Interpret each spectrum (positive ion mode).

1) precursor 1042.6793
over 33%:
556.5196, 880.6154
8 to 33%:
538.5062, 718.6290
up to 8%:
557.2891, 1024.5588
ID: Ion formula probably C52H100NO19+. Some main peaks are unassigned, so the spectrum may be mixed. Retention time: 35.9 min.

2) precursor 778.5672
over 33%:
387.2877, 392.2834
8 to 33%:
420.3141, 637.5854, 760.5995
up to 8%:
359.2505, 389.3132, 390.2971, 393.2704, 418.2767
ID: Composition C45H81NO7P+; not identified further. Retention time: 51.8 min.

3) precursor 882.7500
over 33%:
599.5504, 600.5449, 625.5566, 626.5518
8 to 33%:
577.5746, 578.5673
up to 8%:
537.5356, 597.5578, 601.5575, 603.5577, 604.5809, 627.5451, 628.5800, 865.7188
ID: Ion formula probably C56H100NO6+. A better scan would help confirm this. Retention time: 69.0 min.

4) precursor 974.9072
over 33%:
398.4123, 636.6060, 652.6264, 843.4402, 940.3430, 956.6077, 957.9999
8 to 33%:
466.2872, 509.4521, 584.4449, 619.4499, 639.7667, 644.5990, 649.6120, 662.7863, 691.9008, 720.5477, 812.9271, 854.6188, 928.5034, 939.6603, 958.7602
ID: Ion formula probably C62H120NO6+. A better scan would help confirm this. Retention time: 70.4 min.

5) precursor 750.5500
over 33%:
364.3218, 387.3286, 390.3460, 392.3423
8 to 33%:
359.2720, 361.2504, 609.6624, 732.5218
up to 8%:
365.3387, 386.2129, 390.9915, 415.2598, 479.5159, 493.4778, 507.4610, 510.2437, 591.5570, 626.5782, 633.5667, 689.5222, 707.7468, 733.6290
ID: Ranked ion formulas (unconfirmed): C40H82NO7P2+, score 0.42. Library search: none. Retention time: 78.5 min.

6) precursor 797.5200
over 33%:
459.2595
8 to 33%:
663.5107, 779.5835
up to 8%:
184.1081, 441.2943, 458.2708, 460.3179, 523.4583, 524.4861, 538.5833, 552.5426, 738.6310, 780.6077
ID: Ion formula probably C42H79NaO10P+. A better scan would help confirm this. Retention time: 85.5 min.

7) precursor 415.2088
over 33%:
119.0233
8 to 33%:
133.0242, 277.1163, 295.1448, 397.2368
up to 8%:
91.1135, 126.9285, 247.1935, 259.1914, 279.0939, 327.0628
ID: No formula scored well. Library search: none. Retention time: 88.4 min.

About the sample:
Organism: Homo sapiens
Mass spectrometer: LTQ Orbitrap Velos
Preparation in this study: Lipids extracted from infected cells; LC-MS on LTQ Orbitrap Velos in positive ionization mode.
Study design: Lipidomics of human 2B4 cells mock-infected or infected with icSARS-CoV or the icSARS-CoV delta ORF6 mutant at MOI 5. Cells were harvested over a time course from 0 to 72 h post-infection, with replicates per group.
Time: 36 h post-infection
Dose: MOI 5
Material: cells
Treatment: mock infection
Strain: 2B4
Method: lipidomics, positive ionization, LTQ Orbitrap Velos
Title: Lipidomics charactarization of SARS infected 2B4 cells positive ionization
